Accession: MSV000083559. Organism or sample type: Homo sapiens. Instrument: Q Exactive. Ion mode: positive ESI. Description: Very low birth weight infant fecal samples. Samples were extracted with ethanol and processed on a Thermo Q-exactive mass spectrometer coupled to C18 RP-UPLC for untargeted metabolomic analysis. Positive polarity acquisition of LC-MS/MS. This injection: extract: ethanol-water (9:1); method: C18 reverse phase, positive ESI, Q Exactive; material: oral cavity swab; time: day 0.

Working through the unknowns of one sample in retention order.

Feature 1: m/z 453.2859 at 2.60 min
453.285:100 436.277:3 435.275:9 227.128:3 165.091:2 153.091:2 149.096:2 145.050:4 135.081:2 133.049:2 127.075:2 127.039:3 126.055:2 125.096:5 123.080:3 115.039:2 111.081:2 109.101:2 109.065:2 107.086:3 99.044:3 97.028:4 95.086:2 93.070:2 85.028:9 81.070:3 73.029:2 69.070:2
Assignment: Mass differences fit H2O to 435.275. Ion formula probably C25H41O7+. A better scan would help confirm this. (p = 0.78)

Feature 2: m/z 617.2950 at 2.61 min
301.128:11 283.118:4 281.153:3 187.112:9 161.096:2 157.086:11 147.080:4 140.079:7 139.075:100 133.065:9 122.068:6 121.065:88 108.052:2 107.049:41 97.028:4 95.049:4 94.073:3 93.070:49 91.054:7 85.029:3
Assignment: Fragment formulas: 139.075 C8H11O2+, 121.065 C8H9O+, 107.049 C7H7O+, 93.070 C7H9+. Ion formula probably C33H45O11+. (p = 0.79)

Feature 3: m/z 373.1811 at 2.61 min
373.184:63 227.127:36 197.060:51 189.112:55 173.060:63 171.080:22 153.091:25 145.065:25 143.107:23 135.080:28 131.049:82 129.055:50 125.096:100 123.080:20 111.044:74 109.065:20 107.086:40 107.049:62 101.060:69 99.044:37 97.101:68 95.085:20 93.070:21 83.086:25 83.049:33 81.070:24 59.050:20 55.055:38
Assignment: By mass alone: 107.086 C8H11+, 97.101 C7H13+, 83.086 C6H11+, 81.070 C6H9+, 55.055 C4H7+. Formula: undetermined. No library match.

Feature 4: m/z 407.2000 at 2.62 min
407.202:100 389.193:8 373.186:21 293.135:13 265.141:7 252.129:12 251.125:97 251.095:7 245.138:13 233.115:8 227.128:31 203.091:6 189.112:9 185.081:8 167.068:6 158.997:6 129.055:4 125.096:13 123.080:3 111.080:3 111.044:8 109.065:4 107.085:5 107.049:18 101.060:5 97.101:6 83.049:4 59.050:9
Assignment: By mass alone: 97.101 C7H13+, 59.050 C3H7O+. Formula: undetermined. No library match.

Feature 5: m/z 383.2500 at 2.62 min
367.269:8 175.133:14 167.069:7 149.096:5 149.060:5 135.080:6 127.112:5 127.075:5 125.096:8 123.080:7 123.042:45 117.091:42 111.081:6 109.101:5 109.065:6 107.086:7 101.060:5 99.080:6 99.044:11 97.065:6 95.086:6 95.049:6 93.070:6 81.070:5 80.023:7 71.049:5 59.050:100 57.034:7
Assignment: By mass alone: 107.086 C8H11+, 93.070 C7H9+, 80.023 C3H2N3+, 59.050 C3H7O+, 57.034 C3H5O+. Formula: undetermined. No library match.

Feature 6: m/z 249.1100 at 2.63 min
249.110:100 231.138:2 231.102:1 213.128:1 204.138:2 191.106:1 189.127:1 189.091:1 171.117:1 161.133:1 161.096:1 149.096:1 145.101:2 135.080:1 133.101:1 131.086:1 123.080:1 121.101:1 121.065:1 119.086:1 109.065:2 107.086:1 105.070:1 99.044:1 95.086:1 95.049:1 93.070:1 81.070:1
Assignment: Fragments: 161.096 C11H13O+, 145.101 C11H13+, 109.065 C7H9O+, 107.086 C8H11+. Likely formula C12H18O4 ([M+Na]+, ion C12H18NaO4+). (p = 0.85)

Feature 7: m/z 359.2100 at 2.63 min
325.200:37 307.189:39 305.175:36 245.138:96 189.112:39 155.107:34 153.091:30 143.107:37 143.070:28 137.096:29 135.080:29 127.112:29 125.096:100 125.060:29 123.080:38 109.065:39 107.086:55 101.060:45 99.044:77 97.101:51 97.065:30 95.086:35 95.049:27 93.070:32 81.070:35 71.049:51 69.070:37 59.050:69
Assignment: By mass alone: 107.086 C8H11+, 97.101 C7H13+, 95.086 C7H11+, 69.070 C5H9+, 59.050 C3H7O+. Formula: undetermined. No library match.

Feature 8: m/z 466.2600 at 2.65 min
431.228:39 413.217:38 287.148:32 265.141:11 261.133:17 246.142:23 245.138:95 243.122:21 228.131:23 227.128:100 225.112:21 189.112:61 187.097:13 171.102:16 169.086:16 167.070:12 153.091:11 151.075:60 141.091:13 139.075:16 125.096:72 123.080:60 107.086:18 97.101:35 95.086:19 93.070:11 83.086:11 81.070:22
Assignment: By mass alone: 107.086 C8H11+, 97.101 C7H13+, 95.086 C7H11+, 83.086 C6H11+, 81.070 C6H9+. Ranked ion formulas (unconfirmed): C25H40NO5S+ (96% of fragment height). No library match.

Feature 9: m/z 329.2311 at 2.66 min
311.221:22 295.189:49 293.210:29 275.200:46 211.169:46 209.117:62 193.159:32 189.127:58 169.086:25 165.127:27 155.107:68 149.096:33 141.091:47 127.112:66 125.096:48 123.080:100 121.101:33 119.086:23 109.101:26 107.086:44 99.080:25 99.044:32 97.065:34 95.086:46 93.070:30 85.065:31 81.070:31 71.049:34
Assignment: Mass differences fit H2O to 311.221, 2 H2O to 293.210, 3 H2O to 275.200. Peaks explained: 295.189 C17H27O4+, 155.107 C9H15O2+, 127.112 C8H15O+. Likely formula C18H32O5 ([M+H]+, ion C18H33O5+). (p = 0.84)

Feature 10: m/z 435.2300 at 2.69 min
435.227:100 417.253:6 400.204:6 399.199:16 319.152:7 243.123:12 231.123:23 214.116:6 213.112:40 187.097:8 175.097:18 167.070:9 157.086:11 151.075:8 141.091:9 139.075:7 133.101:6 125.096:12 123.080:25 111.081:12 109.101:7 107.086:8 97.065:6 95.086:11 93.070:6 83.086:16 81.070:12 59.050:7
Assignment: The ion is C26H36KO3+. Another ion of the same compound would help confirm this. (p = 0.91)

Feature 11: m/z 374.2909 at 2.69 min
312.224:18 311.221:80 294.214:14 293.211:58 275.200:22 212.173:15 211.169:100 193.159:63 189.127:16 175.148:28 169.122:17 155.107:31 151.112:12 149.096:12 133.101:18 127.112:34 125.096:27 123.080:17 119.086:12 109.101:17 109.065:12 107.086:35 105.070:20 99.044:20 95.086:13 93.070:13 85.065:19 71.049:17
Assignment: Likely formula C20H36O5 ([M+NH4]+, ion C20H40NO5+). A better scan would help confirm this. (p = 0.75)

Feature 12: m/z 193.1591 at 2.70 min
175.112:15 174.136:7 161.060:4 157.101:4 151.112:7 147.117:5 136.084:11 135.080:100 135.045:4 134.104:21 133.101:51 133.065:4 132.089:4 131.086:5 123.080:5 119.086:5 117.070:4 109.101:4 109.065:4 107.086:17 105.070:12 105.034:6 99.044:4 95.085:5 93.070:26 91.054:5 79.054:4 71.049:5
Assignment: Fragment formulas: 133.101 C10H13+, 107.086 C8H11+, 105.070 C8H9+, 93.070 C7H9+. Likely formula C13H20O ([M+H]+, ion C13H21O+). (p = 0.78)

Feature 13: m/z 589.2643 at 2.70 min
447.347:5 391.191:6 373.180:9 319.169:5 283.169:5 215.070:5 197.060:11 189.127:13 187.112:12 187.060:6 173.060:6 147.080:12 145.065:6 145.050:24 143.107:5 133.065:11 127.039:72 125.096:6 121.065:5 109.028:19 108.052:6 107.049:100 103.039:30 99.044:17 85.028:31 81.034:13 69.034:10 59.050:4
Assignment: Ion formula probably C31H41O11+. A better scan would help confirm this. (p = 0.80)

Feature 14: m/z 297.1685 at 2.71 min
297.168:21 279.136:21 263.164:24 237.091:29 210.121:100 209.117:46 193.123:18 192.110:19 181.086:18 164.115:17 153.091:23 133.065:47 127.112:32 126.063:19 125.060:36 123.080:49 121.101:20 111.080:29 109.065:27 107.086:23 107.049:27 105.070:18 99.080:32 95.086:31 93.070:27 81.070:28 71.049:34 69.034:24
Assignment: Ion formula probably C16H25O5+. Another ion of the same compound would help confirm this. (p = 0.88)

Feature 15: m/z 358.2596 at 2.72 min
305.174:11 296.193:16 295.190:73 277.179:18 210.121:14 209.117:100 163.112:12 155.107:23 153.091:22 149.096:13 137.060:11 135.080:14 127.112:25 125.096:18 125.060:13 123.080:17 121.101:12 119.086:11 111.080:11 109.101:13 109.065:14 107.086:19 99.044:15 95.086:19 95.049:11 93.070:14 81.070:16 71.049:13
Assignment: Fragment formulas: 295.190 C17H27O4+, 155.107 C9H15O2+, 127.112 C8H15O+. Ion formula probably C19H36NO5+. (p = 0.64)

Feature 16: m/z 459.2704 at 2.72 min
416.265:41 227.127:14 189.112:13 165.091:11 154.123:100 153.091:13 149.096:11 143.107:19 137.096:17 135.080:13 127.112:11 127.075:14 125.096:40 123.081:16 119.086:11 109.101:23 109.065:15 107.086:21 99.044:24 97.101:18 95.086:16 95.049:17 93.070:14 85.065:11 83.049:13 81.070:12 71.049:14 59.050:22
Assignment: Mass differences fit HNCO to 416.265. Assigned ions: 416.265 C21H38NO7+, 154.123 C9H16NO+. Likely formula C22H38N2O8 ([M+H]+, ion C22H39N2O8+). (p = 0.89)

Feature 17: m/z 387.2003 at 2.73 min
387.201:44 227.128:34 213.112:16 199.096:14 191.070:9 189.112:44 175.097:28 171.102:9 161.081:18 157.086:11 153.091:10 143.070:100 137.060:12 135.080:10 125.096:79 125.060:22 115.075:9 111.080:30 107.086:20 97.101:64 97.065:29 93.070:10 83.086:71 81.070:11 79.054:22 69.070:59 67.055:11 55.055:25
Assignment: Main product ions: 143.070 C7H11O3+, 97.101 C7H13+, 83.086 C6H11+. Likely formula C19H30O8 ([M+H]+, ion C19H31O8+). (p = 0.80)

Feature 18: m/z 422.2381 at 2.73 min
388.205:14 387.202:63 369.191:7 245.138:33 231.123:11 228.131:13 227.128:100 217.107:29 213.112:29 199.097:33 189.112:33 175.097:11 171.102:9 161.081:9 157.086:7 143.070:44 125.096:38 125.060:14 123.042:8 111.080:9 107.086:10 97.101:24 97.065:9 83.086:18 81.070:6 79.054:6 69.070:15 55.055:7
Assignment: Mass differences fit H2O + NH3 to 387.202. Peaks explained: 387.202 C19H31O8+, 227.128 C12H19O4+. Ion formula probably C19H36NO9+.

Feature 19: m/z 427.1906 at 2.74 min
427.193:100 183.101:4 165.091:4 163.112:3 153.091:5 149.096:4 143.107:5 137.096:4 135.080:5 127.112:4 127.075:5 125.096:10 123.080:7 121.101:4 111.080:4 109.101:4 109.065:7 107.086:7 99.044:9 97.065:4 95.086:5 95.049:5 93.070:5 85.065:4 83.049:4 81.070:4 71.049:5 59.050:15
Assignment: By mass alone: 107.086 C8H11+, 95.086 C7H11+, 93.070 C7H9+, 81.070 C6H9+, 59.050 C3H7O+. Ranked ion formulas (unconfirmed): C28H27O4+ (100% of fragment height). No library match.
